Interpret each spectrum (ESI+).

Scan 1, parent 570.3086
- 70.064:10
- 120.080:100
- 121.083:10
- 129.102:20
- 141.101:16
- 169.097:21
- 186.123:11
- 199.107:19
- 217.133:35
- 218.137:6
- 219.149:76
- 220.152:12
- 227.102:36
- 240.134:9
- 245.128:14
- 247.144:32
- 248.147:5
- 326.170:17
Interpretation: Small ions: 120.080 C8H10N+, 70.064 C4H8N+. Commonly read as 120.080 (phenylalanine immonium), though other structures fit. No confident formula. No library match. Retention time: 4.4 min.

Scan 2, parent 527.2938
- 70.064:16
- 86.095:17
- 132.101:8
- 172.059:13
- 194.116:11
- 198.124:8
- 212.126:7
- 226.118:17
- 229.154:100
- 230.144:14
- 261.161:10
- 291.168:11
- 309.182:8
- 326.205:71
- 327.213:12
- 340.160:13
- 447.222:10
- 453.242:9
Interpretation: Small ions: 86.095 C5H12N+. Commonly read as 86.095 (leucine or isoleucine immonium), though other structures fit. Formula candidates: C30H43N2O4S+, score 0.12. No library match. Retention time: 4.3 min.

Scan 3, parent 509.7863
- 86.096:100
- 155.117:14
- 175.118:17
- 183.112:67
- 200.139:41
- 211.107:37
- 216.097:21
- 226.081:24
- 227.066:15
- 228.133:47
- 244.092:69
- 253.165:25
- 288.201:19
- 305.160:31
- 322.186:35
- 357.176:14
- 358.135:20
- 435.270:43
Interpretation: Small ions: 86.096 C5H12N+. Commonly read as 86.096 (leucine or isoleucine immonium), though other structures fit. No confident formula. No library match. Retention time: 4.3 min.

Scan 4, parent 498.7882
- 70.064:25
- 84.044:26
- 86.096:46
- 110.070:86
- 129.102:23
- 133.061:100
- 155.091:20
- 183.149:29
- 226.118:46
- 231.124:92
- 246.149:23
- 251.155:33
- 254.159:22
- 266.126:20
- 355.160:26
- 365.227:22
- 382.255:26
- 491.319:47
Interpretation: Small ions: 155.091 C6H11N4O+, 110.070 C5H8N3+, 86.096 C5H12N+, 84.044 C4H6NO+, 70.064 C4H8N+. Commonly read as 110.070 (histidine immonium), 86.096 (leucine or isoleucine immonium), 84.044 (glutamate or glutamine fragment), though other structures fit. No confident formula. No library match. Retention time: 4.5 min.

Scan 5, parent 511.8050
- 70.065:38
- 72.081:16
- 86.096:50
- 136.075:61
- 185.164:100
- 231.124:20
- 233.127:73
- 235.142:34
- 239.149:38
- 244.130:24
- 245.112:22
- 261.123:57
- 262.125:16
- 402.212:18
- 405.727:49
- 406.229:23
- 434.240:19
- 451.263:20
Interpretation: Small ions: 86.096 C5H12N+, 72.081 C4H10N+, 70.065 C4H8N+. Commonly read as 86.096 (leucine or isoleucine immonium), 70.065 (proline immonium), though other structures fit. No confident formula. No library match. Retention time: 4.4 min.

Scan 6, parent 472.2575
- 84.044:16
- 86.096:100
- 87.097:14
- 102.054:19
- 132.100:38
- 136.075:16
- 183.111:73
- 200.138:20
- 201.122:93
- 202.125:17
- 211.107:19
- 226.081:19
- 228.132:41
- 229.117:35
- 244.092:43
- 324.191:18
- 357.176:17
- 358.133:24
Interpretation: Small ions: 102.054 C4H8NO2+, 86.096 C5H12N+, 84.044 C4H6NO+. Commonly read as 86.096 (leucine or isoleucine immonium), 84.044 (glutamate or glutamine fragment), though other structures fit. No confident formula. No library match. Retention time: 4.3 min.

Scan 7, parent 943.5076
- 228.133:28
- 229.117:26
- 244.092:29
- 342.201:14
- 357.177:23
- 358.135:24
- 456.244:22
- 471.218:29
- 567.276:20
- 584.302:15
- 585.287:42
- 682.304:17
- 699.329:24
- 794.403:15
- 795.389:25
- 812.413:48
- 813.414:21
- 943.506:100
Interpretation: Best ion formula, uncertain: C41H71N10O15+. (p = 0.67). Retention time: 4.3 min.
Assigned peaks: 943.506 = C41H71N10O15+ (precursor); 228.133 = C10H18N3O3+

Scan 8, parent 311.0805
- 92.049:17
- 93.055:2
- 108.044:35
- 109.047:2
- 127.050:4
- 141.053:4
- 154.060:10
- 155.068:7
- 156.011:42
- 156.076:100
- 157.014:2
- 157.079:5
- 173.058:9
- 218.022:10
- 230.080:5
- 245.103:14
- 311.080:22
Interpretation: [M+H]+ of C12H14N4O4S, probably Sulfadimethoxine, COc1cc(NS(=O)(=O)c2ccc(N)cc2)nc(OC)n1. (p = 0.79). Retention time: 4.5 min.
Assigned peaks: 311.080 = C12H15N4O4S+ (precursor); 245.103 = C12H13N4O2+ loss of H2O2S; 218.022 = C6H8N3O4S+ (*S(=O)(=O)Nc1cc(OC)nc(OC)n1); 156.076 = C6H10N3O2+ (*Nc1cc(OC)nc(OC)n1); 156.011 = C6H6NO2S+ (*S(=O)(=O)c1ccc(N)cc1); 154.060 = C6H8N3O2+ (*Nc1cc(OC)nc(OC)n1); 127.050 = C5H7N2O2+ loss of C7H8N2O2S; 108.044 = C6H6NO+; 92.049 = C6H6N+ (*c1ccc(N)cc1)
Possible structures for C12H14N4O4S [M+H]+ (probability): Sulfadimethoxine, COc1cc(NS(=O)(=O)c2ccc(N)cc2)nc(OC)n1 0.79; sulphamoprine, COc1cc(OC)nc(NS(=O)(=O)c2ccc(N)cc2)n1 0.09; Sulfadoxine, COc1ncnc(NS(=O)(=O)c2ccc(N)cc2)c1OC 0.05; not listed 0.07

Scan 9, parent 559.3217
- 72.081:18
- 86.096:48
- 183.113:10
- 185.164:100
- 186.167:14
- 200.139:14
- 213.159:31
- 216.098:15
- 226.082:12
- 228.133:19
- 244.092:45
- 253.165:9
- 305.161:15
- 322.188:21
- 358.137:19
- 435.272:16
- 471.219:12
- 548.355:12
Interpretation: Small ions: 86.096 C5H12N+, 72.081 C4H10N+. Commonly read as 86.096 (leucine or isoleucine immonium), though other structures fit. No confident formula. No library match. Retention time: 4.4 min.

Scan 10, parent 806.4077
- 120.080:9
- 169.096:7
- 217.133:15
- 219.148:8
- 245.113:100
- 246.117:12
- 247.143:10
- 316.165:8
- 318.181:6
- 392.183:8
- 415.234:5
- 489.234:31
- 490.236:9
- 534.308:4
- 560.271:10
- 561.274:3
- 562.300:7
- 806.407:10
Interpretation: Tentatively CC(NC(=O)C(NC(=O)C(N)Cc1ccccc1)C(C)C)C(=O)N1CCCC1C(=O)NC(Cc1ccccc1)C(=O)N1CCCC1C(=O)NC(CCC(=O)O)C(=O)O or a related isomer (C41H55N7O10, [M+H]+). Class: Carboxylic acids and derivatives. (p = 0.60). Retention time: 4.3 min.
Assigned peaks: 806.407 = C41H56N7O10+ (precursor); 318.181 = C17H24N3O3+; 316.165 = C17H22N3O3+; 247.143 = C14H19N2O2+; 219.148 = C13H19N2O+; 217.133 = C13H17N2O+; 169.096 = C8H13N2O2+; 120.080 = C8H10N+
Possible structures for C41H55N7O10 [M+H]+ (probability): CC(NC(=O)C(NC(=O)C(N)Cc1ccccc1)C(C)C)C(=O)N1CCCC1C(=O)NC(Cc1ccccc1)C(=O)N1CCCC1C(=O)NC(CCC(=O)O)C(=O)O 0.60; not listed 0.40

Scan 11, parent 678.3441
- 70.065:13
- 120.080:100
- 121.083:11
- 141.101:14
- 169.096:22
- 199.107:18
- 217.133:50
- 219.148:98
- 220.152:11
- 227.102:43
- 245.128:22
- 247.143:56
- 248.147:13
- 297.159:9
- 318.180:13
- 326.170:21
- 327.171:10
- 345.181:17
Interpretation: Small ions: 120.080 C8H10N+, 70.065 C4H8N+. Commonly read as 120.080 (phenylalanine immonium), though other structures fit. No confident formula. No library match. Retention time: 4.4 min.

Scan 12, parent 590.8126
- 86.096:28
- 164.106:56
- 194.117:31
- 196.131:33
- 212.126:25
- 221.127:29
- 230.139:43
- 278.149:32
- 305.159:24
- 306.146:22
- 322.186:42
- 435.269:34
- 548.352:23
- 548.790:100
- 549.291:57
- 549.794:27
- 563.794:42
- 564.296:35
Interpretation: Small ions: 86.096 C5H12N+. Commonly read as 86.096 (leucine or isoleucine immonium), though other structures fit. No confident formula. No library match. Retention time: 4.3 min.

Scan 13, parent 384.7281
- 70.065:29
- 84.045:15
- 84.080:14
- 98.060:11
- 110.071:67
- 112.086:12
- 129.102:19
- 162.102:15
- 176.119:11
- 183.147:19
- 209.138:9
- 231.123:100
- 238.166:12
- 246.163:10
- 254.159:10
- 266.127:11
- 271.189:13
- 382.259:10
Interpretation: Small ions: 112.086 C5H10N3+, 98.060 C5H8NO+, 84.080 C5H10N+, 84.045 C4H6NO+, 70.065 C4H8N+. Commonly read as 84.045 (glutamate or glutamine fragment), 70.065 (proline immonium), though other structures fit. No confident formula. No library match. Retention time: 4.5 min.

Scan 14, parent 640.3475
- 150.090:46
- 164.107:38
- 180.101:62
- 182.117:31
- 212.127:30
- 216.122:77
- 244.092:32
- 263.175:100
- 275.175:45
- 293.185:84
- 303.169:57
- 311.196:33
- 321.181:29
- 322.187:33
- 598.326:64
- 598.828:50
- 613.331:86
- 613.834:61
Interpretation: Neutral losses: HCN to 613.331. Small ions: 164.107 C10H14NO+. No confident formula. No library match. Retention time: 4.4 min.

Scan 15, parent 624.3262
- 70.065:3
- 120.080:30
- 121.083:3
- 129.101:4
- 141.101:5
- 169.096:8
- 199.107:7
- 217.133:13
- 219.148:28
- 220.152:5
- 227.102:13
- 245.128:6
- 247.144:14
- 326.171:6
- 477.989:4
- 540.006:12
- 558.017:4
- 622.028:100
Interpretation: Best ion formula, uncertain: C28H50NO14+. This spectrum alone may not be enough to confirm it. Much of the strong signal is not assigned to this ion. Retention time: 4.4 min.

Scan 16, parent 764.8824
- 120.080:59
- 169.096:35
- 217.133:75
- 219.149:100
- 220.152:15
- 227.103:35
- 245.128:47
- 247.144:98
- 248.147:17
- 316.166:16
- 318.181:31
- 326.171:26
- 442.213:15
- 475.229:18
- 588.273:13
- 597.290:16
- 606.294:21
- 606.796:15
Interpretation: Small ions: 120.080 C8H10N+. Commonly read as 120.080 (phenylalanine immonium), though other structures fit. No confident formula. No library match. Retention time: 4.6 min.

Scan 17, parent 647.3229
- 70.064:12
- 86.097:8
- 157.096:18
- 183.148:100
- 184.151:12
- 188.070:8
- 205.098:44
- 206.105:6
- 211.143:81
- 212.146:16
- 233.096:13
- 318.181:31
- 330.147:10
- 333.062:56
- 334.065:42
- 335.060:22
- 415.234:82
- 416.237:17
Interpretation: Likely formula C31H46N6O7S ([M+H]+, ion C31H47N6O7S+). This scan alone may not settle the call. (p = 0.89). Retention time: 4.5 min.
Assigned peaks: 233.096 = C17H13O+; 211.143 = C11H19N2O2+; 188.070 = C11H10NO2+; 183.148 = C10H19N2O+; 157.096 = C7H13N2O2+; 86.097 = C5H12N+; 70.064 = C4H8N+

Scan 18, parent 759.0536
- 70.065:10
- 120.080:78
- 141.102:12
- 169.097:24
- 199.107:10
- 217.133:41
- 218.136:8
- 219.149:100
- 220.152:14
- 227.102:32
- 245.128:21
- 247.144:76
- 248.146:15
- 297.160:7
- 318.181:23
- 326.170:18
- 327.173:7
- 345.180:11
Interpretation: Small ions: 120.080 C8H10N+, 70.065 C4H8N+. Commonly read as 120.080 (phenylalanine immonium), though other structures fit. No confident formula. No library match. Retention time: 4.6 min.

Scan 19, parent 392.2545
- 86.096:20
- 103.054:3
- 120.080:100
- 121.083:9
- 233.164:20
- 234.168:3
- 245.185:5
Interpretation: Tentatively Phe-Leu-Ile, CCC(C)C(NC(=O)C(CC(C)C)NC(=O)C(N)Cc1ccccc1)C(=O)O or a related isomer (C21H33N3O4, [M+H]+). (p = 0.53). Retention time: 4.4 min.
Assigned peaks: 245.185 = C12H25N2O3+ loss of C9H9NO; 233.164 = C14H21N2O+ loss of C7H13NO3; 120.080 = C8H10N+; 86.096 = C5H12N+

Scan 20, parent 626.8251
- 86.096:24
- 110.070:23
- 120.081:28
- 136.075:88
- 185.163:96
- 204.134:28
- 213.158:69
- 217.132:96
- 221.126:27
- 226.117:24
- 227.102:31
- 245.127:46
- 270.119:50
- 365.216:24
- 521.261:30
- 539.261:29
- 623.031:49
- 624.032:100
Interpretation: Small ions: 120.081 C8H10N+, 86.096 C5H12N+. Commonly read as 120.081 (phenylalanine immonium), 86.096 (leucine or isoleucine immonium), though other structures fit. No confident formula. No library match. Retention time: 4.3 min.

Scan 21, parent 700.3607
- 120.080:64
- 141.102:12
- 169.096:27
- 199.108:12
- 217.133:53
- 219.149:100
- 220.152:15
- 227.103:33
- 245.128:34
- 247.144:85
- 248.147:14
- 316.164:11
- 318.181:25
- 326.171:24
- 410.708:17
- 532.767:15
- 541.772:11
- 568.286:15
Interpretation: Small ions: 120.080 C8H10N+. Commonly read as 120.080 (phenylalanine immonium), though other structures fit. No confident formula. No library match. Retention time: 4.6 min.

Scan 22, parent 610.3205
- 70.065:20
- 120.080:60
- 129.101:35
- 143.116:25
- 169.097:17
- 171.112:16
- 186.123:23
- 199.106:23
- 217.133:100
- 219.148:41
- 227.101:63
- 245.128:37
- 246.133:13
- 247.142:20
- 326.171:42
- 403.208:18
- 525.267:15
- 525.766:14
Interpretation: Small ions: 120.080 C8H10N+, 70.065 C4H8N+. Commonly read as 120.080 (phenylalanine immonium), 70.065 (proline immonium), though other structures fit. No confident formula. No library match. Retention time: 4.3 min.

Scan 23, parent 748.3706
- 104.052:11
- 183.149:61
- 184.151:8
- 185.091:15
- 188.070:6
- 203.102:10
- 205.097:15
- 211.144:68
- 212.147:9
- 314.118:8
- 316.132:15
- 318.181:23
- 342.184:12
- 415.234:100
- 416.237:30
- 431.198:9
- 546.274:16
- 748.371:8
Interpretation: Tentatively CSCCC(NC(=O)C(NC(=O)C(N)C(C)O)C(C)O)C(=O)N1CCCC1C(=O)NC(CC(C)C)C(=O)NC(Cc1c[nH]c2ccccc12)C(=O)O or a related isomer (C35H53N7O9S, [M+H]+). Class: Carboxylic acids and derivatives. (p = 0.56). Retention time: 4.5 min.
Assigned peaks: 748.371 = C35H54N7O9S+ (precursor); 211.144 = C11H19N2O2+; 205.097 = C11H13N2O2+; 185.091 = C8H13N2O3+; 183.149 = C10H19N2O+; 104.052 = C4H10NS+
Possible structures for C35H53N7O9S [M+H]+ (probability): CSCCC(NC(=O)C(NC(=O)C(N)C(C)O)C(C)O)C(=O)N1CCCC1C(=O)NC(CC(C)C)C(=O)NC(Cc1c[nH]c2ccccc12)C(=O)O 0.56; CCC(C)C(NC(=O)C1CCCN1C(=O)C(CCSC)NC(=O)C(NC(=O)C(N)C(C)O)C(C)O)C(=O)NC(Cc1c[nH]c2ccccc12)C(=O)O (in silico) 0.05; not listed 0.39

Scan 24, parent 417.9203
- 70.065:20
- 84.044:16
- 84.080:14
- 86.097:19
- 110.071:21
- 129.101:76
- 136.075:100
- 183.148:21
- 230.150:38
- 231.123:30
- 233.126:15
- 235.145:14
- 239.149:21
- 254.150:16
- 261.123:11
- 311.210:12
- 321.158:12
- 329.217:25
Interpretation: Small ions: 86.097 C5H12N+, 84.080 C5H10N+, 84.044 C4H6NO+, 70.065 C4H8N+. Commonly read as 86.097 (leucine or isoleucine immonium), 84.044 (glutamate or glutamine fragment), 70.065 (proline immonium), though other structures fit. No confident formula. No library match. Retention time: 4.2 min.

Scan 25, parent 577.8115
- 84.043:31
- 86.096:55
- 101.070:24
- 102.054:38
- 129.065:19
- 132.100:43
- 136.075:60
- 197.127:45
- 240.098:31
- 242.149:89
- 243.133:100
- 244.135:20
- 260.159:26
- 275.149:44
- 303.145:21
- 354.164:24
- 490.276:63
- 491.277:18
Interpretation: Small ions: 129.065 C5H9N2O2+, 102.054 C4H8NO2+, 101.070 C4H9N2O+, 86.096 C5H12N+. Commonly read as 86.096 (leucine or isoleucine immonium), though other structures fit. No confident formula. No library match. Retention time: 4.3 min.

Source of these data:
Source given for the study: food metagenome
Instrument: maXis
Preparation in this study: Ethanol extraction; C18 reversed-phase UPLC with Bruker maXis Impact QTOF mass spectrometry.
This injection: extract: ethanol; method: C18 RP-UPLC, Bruker maXis Impact QTOF; material: food
Project: ONR - Human Diet - QTOF
